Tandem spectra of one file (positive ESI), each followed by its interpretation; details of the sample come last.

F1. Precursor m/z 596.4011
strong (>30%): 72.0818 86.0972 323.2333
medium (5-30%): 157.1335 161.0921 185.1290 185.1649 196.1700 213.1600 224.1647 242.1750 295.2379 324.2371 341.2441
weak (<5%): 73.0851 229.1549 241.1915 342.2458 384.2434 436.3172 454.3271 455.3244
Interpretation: Ion C30H54N5O7+, likely [M+H]+ of C30H53N5O7; structure open. This scan alone may not settle the call. tR 11.0 min.
Fragment ions: 72.0818 C4H10N+; 86.0972 C5H12N+; 157.1335 C8H17N2O+; 161.0921 C6H13N2O3+; 185.1290 C9H17N2O2+; 185.1649 C10H21N2O+; 196.1700 C12H22NO+; 213.1600 C11H21N2O2+; 224.1647 C13H22NO2+; 229.1549 C11H21N2O3+; 241.1915 C13H25N2O2+; 242.1750 C13H24NO3+; 295.2379 C17H31N2O2+; 323.2333 C18H31N2O3+; 341.2441 C18H33N2O4+; 436.3172 C24H42N3O4+; 455.3244 C23H43N4O5+

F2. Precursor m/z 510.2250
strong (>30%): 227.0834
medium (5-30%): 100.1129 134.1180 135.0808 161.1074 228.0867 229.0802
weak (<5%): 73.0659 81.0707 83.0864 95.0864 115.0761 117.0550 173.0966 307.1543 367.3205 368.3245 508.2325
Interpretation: Ion formula probably C26H37ClNO7+. tR 11.0 min.
Fragment ions: 227.0834 C12H16ClO2+; 307.1543 C17H23O5+

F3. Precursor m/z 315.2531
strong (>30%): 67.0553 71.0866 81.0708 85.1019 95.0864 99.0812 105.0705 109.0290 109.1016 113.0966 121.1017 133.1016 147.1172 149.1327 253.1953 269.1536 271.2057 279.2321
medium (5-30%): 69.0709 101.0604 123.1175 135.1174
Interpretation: Ion formula probably C18H35O4+. tR 11.0 min.
Fragment ions: 67.0553 C5H7+; 69.0709 C5H9+; 71.0866 C5H11+; 81.0708 C6H9+; 85.1019 C6H13+; 95.0864 C7H11+; 99.0812 C6H11O+; 101.0604 C5H9O2+; 105.0705 C8H9+; 109.0290 C6H5O2+; 109.1016 C8H13+; 113.0966 C7H13O+; 121.1017 C9H13+; 123.1175 C9H15+; 133.1016 C10H13+; 135.1174 C10H15+; 147.1172 C11H15+; 149.1327 C11H17+; 279.2321 C18H31O2+ (2 H2O lost)

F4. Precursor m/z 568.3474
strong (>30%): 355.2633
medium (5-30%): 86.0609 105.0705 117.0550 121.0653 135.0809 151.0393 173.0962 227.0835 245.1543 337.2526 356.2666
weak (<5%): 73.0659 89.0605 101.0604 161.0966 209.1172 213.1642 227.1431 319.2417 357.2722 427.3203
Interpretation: Low-mass fragments fit 117.0550 C5H9O3+, 105.0705 C8H9+, 86.0609 C4H8NO+. tR 11.0 min.

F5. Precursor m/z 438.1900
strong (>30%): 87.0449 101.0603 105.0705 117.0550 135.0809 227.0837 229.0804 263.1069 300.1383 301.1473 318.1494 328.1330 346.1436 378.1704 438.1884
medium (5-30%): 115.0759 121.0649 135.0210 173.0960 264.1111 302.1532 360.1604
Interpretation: Mass differences fit C2H4O2 to 378.1704. Low-mass fragments fit 117.0550 C5H9O3+, 115.0759 C6H11O2+, 105.0705 C8H9+, 101.0603 C5H9O2+, 87.0449 C4H7O2+. tR 10.9 min.

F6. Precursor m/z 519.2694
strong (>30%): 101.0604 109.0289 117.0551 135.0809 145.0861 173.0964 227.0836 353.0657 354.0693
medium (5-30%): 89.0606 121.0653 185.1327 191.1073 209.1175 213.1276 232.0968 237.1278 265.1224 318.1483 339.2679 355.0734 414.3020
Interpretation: Low-mass fragments fit 117.0551 C5H9O3+, 109.0289 C6H5O2+, 101.0604 C5H9O2+, 89.0606 C4H9O2+. tR 11.0 min.

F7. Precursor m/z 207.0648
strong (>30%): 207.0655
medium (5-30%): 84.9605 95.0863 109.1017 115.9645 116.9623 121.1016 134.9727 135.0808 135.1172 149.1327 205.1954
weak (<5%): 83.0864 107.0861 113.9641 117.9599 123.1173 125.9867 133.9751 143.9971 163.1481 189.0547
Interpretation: Ion formula probably C11H11O4+. This spectrum alone may not be enough to confirm it. tR 11.0 min.

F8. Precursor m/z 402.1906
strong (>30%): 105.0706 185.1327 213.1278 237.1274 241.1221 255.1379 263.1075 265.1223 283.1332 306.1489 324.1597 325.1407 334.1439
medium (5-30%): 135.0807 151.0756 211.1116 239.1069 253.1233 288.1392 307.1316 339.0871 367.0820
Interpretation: Ion C22H28NO6+, likely [M+H]+ of C22H27NO6; structure open. tR 11.0 min.
Fragment ions: 105.0706 C8H9+; 151.0756 C9H11O2+; 185.1327 C14H17+; 211.1116 C15H15O+; 213.1278 C15H17O+; 237.1274 C17H17O+; 239.1069 C16H15O2+; 241.1221 C16H17O2+; 253.1233 C17H17O2+; 255.1379 C17H19O2+; 265.1223 C18H17O2+; 283.1332 C18H19O3+; 288.1392 C20H18NO+; 306.1489 C20H20NO2+ (C2H8O4 lost); 324.1597 C20H22NO3+ (C2H6O3 lost); 334.1439 C21H20NO3+ (CH8O3 lost)

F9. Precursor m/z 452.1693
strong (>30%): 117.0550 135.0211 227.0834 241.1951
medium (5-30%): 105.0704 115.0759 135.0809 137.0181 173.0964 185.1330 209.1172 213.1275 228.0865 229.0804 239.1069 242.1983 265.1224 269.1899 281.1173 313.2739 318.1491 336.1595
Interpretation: Low-mass fragments fit 117.0550 C5H9O3+, 115.0759 C6H11O2+, 105.0704 C8H9+. tR 11.0 min.

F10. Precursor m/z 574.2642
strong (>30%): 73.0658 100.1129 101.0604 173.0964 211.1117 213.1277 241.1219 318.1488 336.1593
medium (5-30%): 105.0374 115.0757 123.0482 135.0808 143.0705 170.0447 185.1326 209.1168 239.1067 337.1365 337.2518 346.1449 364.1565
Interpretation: Ion C30H40NO10+, likely [M+H]+ of C30H39NO10; structure open. tR 10.9 min.
Fragment ions: 73.0658 C4H9O+; 100.1129 C6H14N+; 101.0604 C5H9O2+; 115.0757 C6H11O2+; 143.0705 C7H11O3+; 170.0447 C7H8NO4+; 173.0964 C12H13O+; 185.1326 C14H17+; 209.1168 C12H17O3+; 211.1117 C15H15O+; 213.1277 C15H17O+; 239.1067 C16H15O2+; 241.1219 C16H17O2+; 318.1488 C21H20NO2+; 336.1593 C21H22NO3+; 337.2518 C24H33O+; 364.1565 C22H22NO4+

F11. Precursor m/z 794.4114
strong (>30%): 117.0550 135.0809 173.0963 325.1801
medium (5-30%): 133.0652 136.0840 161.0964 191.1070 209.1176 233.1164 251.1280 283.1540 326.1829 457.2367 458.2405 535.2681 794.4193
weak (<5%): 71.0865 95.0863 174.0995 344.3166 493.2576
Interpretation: Ion C44H60NO12+, likely [M+NH4]+ of C44H56O12; structure open. tR 11.0 min.
Ranked candidates for C44H56O12 [M+NH4]+: CC(=O)OCC(O)COc1ccc(C(C)(C)c2ccc(OCC(O)COc3ccc(C(C)(C)c4ccc(OCC(O)COCC(O)CO)cc4)cc3)cc2)cc1 (in silico) (12%); not listed (88%)
Fragment ions: 71.0865 C5H11+; 95.0863 C7H11+; 117.0550 C5H9O3+; 133.0652 C9H9O+; 161.0964 C11H13O+; 173.0963 C12H13O+; 191.1070 C12H15O2+; 209.1176 C12H17O3+; 251.1280 C14H19O4+; 283.1540 C15H23O5+; 325.1801 C21H25O3+; 344.3166 C20H42NO3+; 457.2367 C30H33O4+; 493.2576 C30H37O6+; 535.2681 C32H39O7+; 794.4193 precursor

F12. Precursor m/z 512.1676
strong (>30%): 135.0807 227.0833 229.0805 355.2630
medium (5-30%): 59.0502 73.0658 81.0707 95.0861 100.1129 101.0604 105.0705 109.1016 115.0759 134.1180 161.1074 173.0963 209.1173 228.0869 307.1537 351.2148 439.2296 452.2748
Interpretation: Ion C25H31KNO8+, likely [M+K]+ of C25H31NO8; structure open. This ion alone may not settle the call. tR 11.0 min.
Fragment ions: 59.0502 C3H7O+; 73.0658 C4H9O+; 81.0707 C6H9+; 95.0861 C7H11+; 100.1129 C6H14N+; 101.0604 C5H9O2+; 105.0705 C8H9+; 109.1016 C8H13+; 115.0759 C6H11O2+; 134.1180 C6H16NO2+; 173.0963 C12H13O+; 209.1173 C12H17O3+; 227.0833 C13H16KO+; 307.1537 C17H23O5+

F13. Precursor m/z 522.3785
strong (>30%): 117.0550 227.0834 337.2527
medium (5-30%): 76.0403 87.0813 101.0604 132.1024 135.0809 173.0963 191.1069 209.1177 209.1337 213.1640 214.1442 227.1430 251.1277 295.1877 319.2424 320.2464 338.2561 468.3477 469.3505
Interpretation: Tentatively COC(=O)C(NC(=O)CCC(C)C1CCC2C3C(O)CC4CC(O)CCC4(C)C3CC(O)C12C)C(C)C or a related isomer (C30H51NO6, [M+H]+). tR 11.0 min.
Fragment ions: 76.0403 C2H6NO2+; 87.0813 C5H11O+; 101.0604 C5H9O2+; 117.0550 C5H9O3+; 132.1024 C6H14NO2+; 173.0963 C12H13O+; 191.1069 C12H15O2+; 209.1177 C12H17O3+; 209.1337 C16H17+; 213.1640 C16H21+; 214.1442 C11H20NO3+; 227.1430 C16H19O+; 251.1277 C14H19O4+; 468.3477 C30H46NO3+ (3 H2O lost)

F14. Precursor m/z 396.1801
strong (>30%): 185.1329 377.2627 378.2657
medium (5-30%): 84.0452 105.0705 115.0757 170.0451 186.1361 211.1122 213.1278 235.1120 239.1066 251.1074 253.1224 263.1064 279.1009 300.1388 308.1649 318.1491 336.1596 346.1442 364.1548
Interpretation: Ion formula probably C23H26NO5+. tR 11.0 min.
Fragment ions: 84.0452 C4H6NO+; 105.0705 C8H9+; 115.0757 C6H11O2+; 170.0451 C7H8NO4+; 185.1329 C14H17+; 211.1122 C15H15O+; 213.1278 C15H17O+; 235.1120 C17H15O+; 239.1066 C16H15O2+; 251.1074 C17H15O2+; 253.1224 C17H17O2+; 263.1064 C18H15O2+; 279.1009 C18H15O3+; 300.1388 C21H18NO+ (C2H8O4 lost); 308.1649 C20H22NO2+ (C3H4O3 lost); 318.1491 C21H20NO2+ (C2H6O3 lost); 336.1596 C21H22NO3+ (C2H4O2 lost); 346.1442 C22H20NO3+ (CH6O2 lost); 364.1548 C22H22NO4+ (CH4O lost)

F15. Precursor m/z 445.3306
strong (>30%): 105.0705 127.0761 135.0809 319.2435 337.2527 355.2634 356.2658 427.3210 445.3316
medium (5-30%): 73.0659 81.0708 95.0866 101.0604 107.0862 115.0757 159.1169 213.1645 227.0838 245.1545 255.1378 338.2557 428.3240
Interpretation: Ion formula probably C28H45O4+. tR 11.0 min.
Ranked candidates for C28H48O6 [M+H-2H2O]+: CCC(O)COC(=O)CCC(C)C1CCC2C3C(O)CC4CC(O)CCC4(C)C3CC(O)C12C (7%); CC(O)C(C)OC(=O)CCC(C)C1CCC2C3C(O)CC4CC(O)CCC4(C)C3CC(O)C12C (7%); CCC(CO)OC(=O)CCC(C)C1CCC2C3C(O)CC4CC(O)CCC4(C)C3CC(O)C12C (5%); not listed (81%)
Fragment ions: 73.0659 C4H9O+; 81.0708 C6H9+; 95.0866 C7H11+; 101.0604 C5H9O2+; 105.0705 C8H9+; 107.0862 C8H11+; 115.0757 C6H11O2+; 127.0761 C7H11O2+; 159.1169 C12H15+; 213.1645 C16H21+; 245.1545 C16H21O2+; 355.2634 C24H35O2+ (C4H10O2 lost); 427.3210 C28H43O3+ (H2O lost); 445.3316 precursor

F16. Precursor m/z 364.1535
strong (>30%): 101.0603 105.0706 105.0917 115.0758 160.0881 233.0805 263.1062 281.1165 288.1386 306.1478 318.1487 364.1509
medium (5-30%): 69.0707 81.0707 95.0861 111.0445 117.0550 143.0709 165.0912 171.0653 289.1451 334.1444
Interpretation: The ion is C22H22NO4+. This scan alone may not settle the call. tR 11.0 min.
Fragment ions: 69.0707 C5H9+; 81.0707 C6H9+; 95.0861 C7H11+; 101.0603 C5H9O2+; 105.0706 C8H9+; 105.0917 C5H13O2+; 111.0445 C6H7O2+; 115.0758 C6H11O2+; 117.0550 C5H9O3+; 143.0709 C7H11O3+; 160.0881 C11H12O+•; 165.0912 C10H13O2+; 171.0653 C8H11O4+; 233.0805 C13H13O4+; 263.1062 C18H15O2+; 288.1386 C20H18NO+ (C2H4O3 lost); 318.1487 C21H20NO2+ (CH2O2 lost); 334.1444 C21H20NO3+ (CH2O lost)

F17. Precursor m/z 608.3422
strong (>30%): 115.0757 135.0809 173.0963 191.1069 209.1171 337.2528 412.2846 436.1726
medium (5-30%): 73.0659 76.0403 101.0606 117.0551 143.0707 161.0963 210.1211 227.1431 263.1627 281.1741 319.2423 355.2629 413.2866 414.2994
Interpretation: Tentative formulas, best first: C32H50NO10+ (score 0.60, explains 93%). Assuming C32H50NO10+: assigned ions: 412.2846 C26H38NO3+, 355.2629 C24H35O2+, 337.2528 C24H33O+, 319.2423 C24H31+, 281.1741 C16H25O4+, 227.1431 C16H19O+, 209.1171 C12H17O3+, 191.1069 C12H15O2+, 173.0963 C12H13O+, 161.0963 C11H13O+, 143.0707 C7H11O3+, 117.0551 C5H9O3+, 115.0757 C6H11O2+, 101.0606 C5H9O2+, 73.0659 C4H9O+. tR 11.0 min.

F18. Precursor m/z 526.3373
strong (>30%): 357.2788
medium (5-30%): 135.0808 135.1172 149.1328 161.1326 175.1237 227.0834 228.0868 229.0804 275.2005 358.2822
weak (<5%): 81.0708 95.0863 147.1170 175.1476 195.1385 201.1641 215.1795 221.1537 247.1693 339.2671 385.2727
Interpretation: Low-mass fragments fit 161.1326 C12H17+, 149.1328 C11H17+, 135.1172 C10H15+. tR 11.0 min.

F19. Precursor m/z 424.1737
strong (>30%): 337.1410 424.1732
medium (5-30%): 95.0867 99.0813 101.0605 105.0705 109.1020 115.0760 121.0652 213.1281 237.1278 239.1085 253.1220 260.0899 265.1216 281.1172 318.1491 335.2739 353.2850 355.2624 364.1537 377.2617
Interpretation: Low-mass fragments fit 115.0760 C6H11O2+, 109.1020 C8H13+, 105.0705 C8H9+, 101.0605 C5H9O2+, 99.0813 C6H11O+, 95.0867 C7H11+. tR 11.0 min.

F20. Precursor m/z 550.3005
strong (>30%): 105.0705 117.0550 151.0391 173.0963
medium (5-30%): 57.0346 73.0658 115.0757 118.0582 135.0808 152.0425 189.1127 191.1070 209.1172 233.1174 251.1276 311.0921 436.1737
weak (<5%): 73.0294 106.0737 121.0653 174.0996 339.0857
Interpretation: Ion formula probably C29H44NO9+. tR 11.0 min.
Fragment ions: 57.0346 C3H5O+; 73.0658 C4H9O+; 105.0705 C8H9+; 115.0757 C6H11O2+; 117.0550 C5H9O3+; 151.0391 C8H7O3+; 173.0963 C12H13O+; 189.1127 C9H17O4+; 191.1070 C12H15O2+; 209.1172 C12H17O3+; 233.1174 C14H17O3+; 251.1276 C14H19O4+

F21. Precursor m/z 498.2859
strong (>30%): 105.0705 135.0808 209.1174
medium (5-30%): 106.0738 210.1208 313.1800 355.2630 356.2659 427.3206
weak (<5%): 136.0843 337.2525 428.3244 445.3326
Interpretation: Ion formula probably C29H40NO6+. tR 10.9 min.
Fragment ions: 105.0705 C8H9+; 209.1174 C12H17O3+; 313.1800 C20H25O3+; 355.2630 C24H35O2+

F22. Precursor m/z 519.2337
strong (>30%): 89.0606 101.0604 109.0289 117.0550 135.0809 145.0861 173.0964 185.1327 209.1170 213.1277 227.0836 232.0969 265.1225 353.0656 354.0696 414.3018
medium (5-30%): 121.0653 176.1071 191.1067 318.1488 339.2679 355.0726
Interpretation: Low-mass fragments fit 117.0550 C5H9O3+, 109.0289 C6H5O2+, 101.0604 C5H9O2+, 89.0606 C4H9O2+. tR 11.0 min.

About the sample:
Organism or sample type: Fusarium fujikuroi
Acquired on: Q Exactive
Treatment: conditioned medium of R. solanacearum GMI1000 (ralsolamycin producer)
Material: culture extract
Medium: low-nitrogen ICI medium (6 mM NH4NO3)
Title: Fusarium
Keywords: Co-Culture 10% ICI 100% ICI
